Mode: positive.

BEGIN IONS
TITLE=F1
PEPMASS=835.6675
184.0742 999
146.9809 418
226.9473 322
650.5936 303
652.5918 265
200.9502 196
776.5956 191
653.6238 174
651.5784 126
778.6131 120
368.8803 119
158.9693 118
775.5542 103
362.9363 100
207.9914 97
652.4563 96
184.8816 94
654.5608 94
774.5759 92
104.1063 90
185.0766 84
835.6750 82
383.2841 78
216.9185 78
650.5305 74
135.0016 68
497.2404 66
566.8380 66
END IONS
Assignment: Ion formula probably C49H92N2O6P+. Elutes at 8.6 min.
Peaks: 104.1063 C5H14NO+; 184.0742 C12H10NO+; 653.6238 C45H81O2+; 776.5956 C46H83NO6P+; 835.6750 C49H92N2O6P+ precursor

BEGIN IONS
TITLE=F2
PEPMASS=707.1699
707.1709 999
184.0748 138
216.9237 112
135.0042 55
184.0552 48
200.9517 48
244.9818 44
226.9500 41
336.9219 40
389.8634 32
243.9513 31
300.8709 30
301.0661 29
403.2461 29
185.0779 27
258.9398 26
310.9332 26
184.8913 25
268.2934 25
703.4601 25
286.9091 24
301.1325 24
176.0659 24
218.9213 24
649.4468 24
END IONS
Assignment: Reads as siloxane background ion. This scan alone may not settle the call. Elutes at 8.6 min.

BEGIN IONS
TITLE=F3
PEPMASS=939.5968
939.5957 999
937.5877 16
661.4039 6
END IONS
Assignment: Ion formula probably C51H88O13P+. This scan alone may not settle the call. Elutes at 8.7 min.

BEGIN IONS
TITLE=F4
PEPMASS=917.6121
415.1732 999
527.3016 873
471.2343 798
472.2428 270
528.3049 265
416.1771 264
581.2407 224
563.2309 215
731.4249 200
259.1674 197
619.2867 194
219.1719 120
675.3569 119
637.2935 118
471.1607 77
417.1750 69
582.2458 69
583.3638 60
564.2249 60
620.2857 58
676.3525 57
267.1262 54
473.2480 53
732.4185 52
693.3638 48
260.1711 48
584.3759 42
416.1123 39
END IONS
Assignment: [M+H]+ of C56H84O10; best candidate, uncertain: CC(C)(C)c1cc(CCC(=O)OCC(CO)(COC(=O)CCc2cc(C(C)(C)C)c(O)c(C(C)(C)C)c2)COC(=O)CCc2cc(C(C)(C)C)c(O)c(C(C)(C)C)c2)cc(C(C)(C)C)c1O. This scan alone may not settle the call. Elutes at 8.7 min.
Peaks: 219.1719 C15H23O+; 259.1674 C17H23O2+; 415.1732 C23H27O7+; 471.1607 C25H27O9+; 471.2343 C27H35O7+; 472.2428 C27H36O7+•; 527.3016 C31H43O7+; 583.3638 C35H51O7+; 619.2867 C36H43O9+; 637.2935 C36H45O10+; 693.3638 C40H53O10+
Structure candidates for C56H84O10 [M+H]+, most likely first: CC(C)(C)c1cc(CCC(=O)OCC(CO)(COC(=O)CCc2cc(C(C)(C)C)c(O)c(C(C)(C)C)c2)COC(=O)CCc2cc(C(C)(C)C)c(O)c(C(C)(C)C)c2)cc(C(C)(C)C)c1O: 0.68; other: 0.32

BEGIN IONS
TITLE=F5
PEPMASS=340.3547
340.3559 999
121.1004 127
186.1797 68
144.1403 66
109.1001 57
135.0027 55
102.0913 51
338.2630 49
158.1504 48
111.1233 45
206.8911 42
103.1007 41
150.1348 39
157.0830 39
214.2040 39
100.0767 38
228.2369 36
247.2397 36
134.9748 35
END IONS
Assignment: Ion formula probably C22H46NO+. This scan alone may not settle the call. Elutes at 8.8 min.

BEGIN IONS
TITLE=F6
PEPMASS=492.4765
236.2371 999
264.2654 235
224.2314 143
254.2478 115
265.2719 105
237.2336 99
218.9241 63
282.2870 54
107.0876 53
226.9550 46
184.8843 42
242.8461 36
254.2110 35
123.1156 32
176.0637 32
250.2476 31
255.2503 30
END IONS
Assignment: Tentatively the lipid Cer 32:1;O2 (C32H63NO3, [M+H-H2O]+). This ion alone may not settle the call. Elutes at 9.0 min.
Peaks: 236.2371 C16H30N+; 254.2478 C16H32NO+

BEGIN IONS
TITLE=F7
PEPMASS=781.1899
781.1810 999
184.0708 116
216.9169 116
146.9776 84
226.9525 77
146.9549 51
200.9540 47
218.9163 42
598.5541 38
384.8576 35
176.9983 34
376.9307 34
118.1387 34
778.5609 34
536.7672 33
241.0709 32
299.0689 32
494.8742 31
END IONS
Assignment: Reads as siloxane background ion. This scan alone may not settle the call. Elutes at 9.0 min.

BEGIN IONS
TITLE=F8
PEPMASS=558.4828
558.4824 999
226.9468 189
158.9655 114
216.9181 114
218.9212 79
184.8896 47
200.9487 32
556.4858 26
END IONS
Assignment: Ion formula probably C36H64NO3+. This scan alone may not settle the call. Elutes at 9.0 min.

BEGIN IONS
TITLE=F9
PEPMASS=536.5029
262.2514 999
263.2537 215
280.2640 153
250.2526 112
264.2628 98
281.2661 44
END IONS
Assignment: Tentatively the lipid Cer 34:2;O2 (C34H65NO3, [M+H]+). Elutes at 9.0 min.
Peaks: 250.2526 C17H32N+; 262.2514 C18H32N+; 280.2640 C18H34NO+

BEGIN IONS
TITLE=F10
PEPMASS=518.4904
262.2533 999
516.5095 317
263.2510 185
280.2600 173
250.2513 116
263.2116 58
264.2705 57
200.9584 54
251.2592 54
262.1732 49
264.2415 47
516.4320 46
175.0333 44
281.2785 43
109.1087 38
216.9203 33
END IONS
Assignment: Tentatively the lipid Cer 34:2;O2 (C34H65NO3, [M+H-H2O]+). This scan alone may not settle the call. Elutes at 9.1 min.
Peaks: 250.2513 C17H32N+; 262.2533 C18H32N+

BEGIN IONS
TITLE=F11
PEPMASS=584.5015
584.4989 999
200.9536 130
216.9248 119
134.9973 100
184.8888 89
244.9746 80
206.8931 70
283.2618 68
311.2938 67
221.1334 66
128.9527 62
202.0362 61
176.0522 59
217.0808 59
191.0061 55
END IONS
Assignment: Ion formula probably C38H66NO3+. This scan alone may not settle the call. Elutes at 9.1 min.

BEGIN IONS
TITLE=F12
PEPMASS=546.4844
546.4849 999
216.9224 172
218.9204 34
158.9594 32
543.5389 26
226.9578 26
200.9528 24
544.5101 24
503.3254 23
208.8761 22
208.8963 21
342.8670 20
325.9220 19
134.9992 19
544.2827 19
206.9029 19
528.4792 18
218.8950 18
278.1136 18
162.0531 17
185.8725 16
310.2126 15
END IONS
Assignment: Ion formula probably C35H64NO3+. This scan alone may not settle the call. Elutes at 9.2 min.

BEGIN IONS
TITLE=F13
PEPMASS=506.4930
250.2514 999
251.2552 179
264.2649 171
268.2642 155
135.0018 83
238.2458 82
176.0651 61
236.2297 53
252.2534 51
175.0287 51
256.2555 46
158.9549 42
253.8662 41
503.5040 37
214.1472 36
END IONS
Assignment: Tentatively the lipid Cer 33:1;O2 (C33H65NO3, [M+H-H2O]+). This scan alone may not settle the call. Elutes at 9.2 min.
Peaks: 250.2514 C17H32N+; 268.2642 C17H34NO+

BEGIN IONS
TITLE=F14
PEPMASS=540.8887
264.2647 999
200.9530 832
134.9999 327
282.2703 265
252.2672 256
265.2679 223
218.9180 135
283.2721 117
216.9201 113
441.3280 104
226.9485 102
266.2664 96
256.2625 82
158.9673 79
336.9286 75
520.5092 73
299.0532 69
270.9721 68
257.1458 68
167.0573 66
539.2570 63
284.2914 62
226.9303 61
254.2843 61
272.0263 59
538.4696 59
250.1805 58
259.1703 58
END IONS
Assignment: Reads as inorganic or metal-containing ion. This scan alone may not settle the call. Elutes at 9.4 min.

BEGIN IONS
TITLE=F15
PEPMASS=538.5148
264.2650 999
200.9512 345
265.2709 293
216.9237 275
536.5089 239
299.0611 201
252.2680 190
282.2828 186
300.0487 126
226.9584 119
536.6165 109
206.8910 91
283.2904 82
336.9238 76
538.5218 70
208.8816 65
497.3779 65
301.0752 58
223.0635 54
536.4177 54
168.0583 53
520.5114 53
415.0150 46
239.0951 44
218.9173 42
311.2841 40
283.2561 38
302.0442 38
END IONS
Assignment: Ion formula probably C34H68NO3+. Much of the strong signal is not assigned to this ion. Elutes at 9.4 min.

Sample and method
Source given for the study: animalia
Instrument: maXis
Preparation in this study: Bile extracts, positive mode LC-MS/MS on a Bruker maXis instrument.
Material: bile
Method: positive mode LC-MS/MS, maXis
Project: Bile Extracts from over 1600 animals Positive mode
